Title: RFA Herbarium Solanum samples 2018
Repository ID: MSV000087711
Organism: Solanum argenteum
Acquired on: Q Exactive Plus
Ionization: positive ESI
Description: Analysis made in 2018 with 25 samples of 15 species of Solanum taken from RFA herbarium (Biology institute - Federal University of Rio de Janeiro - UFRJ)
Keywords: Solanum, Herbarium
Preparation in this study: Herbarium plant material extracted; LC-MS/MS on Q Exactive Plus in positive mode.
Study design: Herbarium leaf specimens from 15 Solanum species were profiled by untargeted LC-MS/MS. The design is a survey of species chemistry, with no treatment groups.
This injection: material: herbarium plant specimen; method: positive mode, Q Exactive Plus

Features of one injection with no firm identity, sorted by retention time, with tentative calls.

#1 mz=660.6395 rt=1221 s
strong (>30%): 308.2939 [C20H38NO+] 353.3517 [C22H45N2O+] 660.6381 [C42H82N3O2+ (precursor)]
medium (5-30%): 336.3244 625.4830 643.4892
weak (<5%): 81.0701 95.0858 181.1221 [C11H17O2+]
C42H82N3O2+; most likely C42H82N3O2 as [M]+. No structure assigned. Confidence 0.73.
Candidates, with the chance of each: dimethyl-bis[2-[[(Z)-octadec-9-enoyl]amino]ethyl]azanium, CCCCCCCCC=CCCCCCCCC(=O)NCC[N+](C)(C)CCNC(=O)CCCCCCCC=CCCCCCCCC as [M]+: 24%; CCCCCCCCC=CCCCCCCCC(=O)NCCN(CC)CCNC(=O)CCCCCCCC=CCCCCCCCC as [M+H]+: 5%; something else: 71%

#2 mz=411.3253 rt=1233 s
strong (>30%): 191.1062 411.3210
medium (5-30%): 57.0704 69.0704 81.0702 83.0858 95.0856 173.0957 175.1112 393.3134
Fragments with one fitting formula: 95.0856 C7H11+, 83.0858 C6H11+, 81.0702 C6H9+.

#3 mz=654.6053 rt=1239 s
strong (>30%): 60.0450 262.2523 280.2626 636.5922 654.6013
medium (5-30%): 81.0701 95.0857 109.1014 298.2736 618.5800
Fragments with one fitting formula: 109.1014 C8H13+, 95.0857 C7H11+, 81.0701 C6H9+.

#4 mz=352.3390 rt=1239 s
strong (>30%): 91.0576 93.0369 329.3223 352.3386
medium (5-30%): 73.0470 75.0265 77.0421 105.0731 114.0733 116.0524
Not annotated.

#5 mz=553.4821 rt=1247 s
strong (>30%): 217.1946 [C16H25+] 235.2052 [C16H27O+] 253.2156 [C16H29O2+] 271.2259 [C16H31O3+]
medium (5-30%): 69.0704 [C5H9+] 83.0858 [C6H11+] 97.1014 [C7H13+] 111.1168 [C8H15+] 121.1013 [C9H13+] 135.1165 [C10H15+]
Best ion formula, uncertain: C34H65O5+.

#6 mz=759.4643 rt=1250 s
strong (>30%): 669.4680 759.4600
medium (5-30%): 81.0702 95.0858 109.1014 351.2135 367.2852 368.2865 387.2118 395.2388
Fragments with one fitting formula: 109.1014 C8H13+, 95.0858 C7H11+, 81.0702 C6H9+.

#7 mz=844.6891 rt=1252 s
strong (>30%): 664.6222 [C42H82NO4+] 682.6331 [C42H84NO5+]
medium (5-30%): 60.0450 [C2H6NO+] 95.0859 [C7H11+] 262.2522 [C18H32N+] 263.2354 280.2624 [C18H34NO+] 298.2743 [C18H36NO2+] 646.6121 [C42H80NO3+]
weak (<5%): 81.0702 [C6H9+]
Tentatively the lipid HexCer 42:1;O4 (C48H93NO10, [M+H]+). Confidence 0.52.

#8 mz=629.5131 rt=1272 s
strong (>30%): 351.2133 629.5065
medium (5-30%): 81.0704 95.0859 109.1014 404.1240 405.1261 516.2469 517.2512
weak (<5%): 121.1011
Fragments with one fitting formula: 109.1014 C8H13+, 95.0859 C7H11+.

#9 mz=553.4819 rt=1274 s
strong (>30%): 265.2520 [C18H33O+] 517.4605 [C34H61O3+ (2 H2O lost)]
medium (5-30%): 81.0703 [C6H9+] 95.0857 [C7H11+] 97.1015 [C7H13+] 109.1012 [C8H13+] 121.1010 [C9H13+] 235.2051 [C16H27O+] 253.2160 [C16H29O2+] 499.4502 [C34H59O2+ (3 H2O lost)]
C34H65O5+; most likely C34H64O5 as [M+H]+. No structure assigned. Confidence 0.89.
Candidates for C34H64O5 [M+H]+, with the chance of each: CCCCCCCCC=CCCCCCCCC(=O)OCCCCCCC(O)CCCCCCCCC(=O)O (in silico): 6%; CCCCCCCCC=CCCCCCCCC(=O)OCCCCCCCC(O)CCCCCCCC(=O)O (in silico): 5%; something else: 89%

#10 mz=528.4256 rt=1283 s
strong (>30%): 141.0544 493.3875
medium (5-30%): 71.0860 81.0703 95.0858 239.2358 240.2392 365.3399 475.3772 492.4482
Mass differences fit HCl to 492.4482. Fragments with one fitting formula: 141.0544 C7H9O3+, 95.0858 C7H11+.
